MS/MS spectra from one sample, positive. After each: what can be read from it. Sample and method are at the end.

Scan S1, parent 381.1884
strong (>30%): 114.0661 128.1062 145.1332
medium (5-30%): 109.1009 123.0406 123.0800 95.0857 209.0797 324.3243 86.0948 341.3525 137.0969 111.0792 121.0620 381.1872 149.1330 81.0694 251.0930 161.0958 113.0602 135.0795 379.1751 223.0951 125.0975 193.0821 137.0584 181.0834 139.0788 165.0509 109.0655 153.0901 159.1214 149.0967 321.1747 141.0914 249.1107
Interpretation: Small ions: 145.1332 C7H17N2O+, 141.0914 C8H13O2+, 114.0661 C4H8N3O+, 113.0602 C6H9O2+, 109.1009 C8H13+, 95.0857 C7H11+, 81.0694 C6H9+. It comes off at 8.1 min.

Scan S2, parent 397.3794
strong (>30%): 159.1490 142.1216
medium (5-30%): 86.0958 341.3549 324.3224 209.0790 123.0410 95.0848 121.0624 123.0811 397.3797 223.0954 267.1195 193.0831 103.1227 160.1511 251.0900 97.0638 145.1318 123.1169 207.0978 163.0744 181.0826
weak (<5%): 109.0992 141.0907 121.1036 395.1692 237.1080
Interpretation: Small ions: 159.1490 C8H19N2O+, 123.1169 C9H15+, 103.1227 C5H15N2+, 95.0848 C7H11+, 86.0958 C5H12N+. Candidate ion formulas, none certain: C24H49N2O2+ (score 0.35, explains 46%). It comes off at 8.3 min.

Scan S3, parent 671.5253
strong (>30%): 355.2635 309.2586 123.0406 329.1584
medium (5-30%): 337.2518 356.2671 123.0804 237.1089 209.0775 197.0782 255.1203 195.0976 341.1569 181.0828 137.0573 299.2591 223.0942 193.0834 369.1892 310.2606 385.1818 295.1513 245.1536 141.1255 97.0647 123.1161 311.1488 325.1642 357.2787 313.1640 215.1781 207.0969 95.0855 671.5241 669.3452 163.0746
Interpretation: Small ions: 123.1161 C9H15+, 97.0647 C6H9O+, 95.0855 C7H11+. It comes off at 10.1 min.

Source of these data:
Source given for the study: Homo sapiens
MS platform: maXis
Study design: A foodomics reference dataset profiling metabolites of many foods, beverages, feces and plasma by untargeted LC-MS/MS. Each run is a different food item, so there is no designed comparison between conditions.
Extract: ethanol
Method: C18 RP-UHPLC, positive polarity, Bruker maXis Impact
Title: CIAO C18-LC-MS/MS Positive Polarity
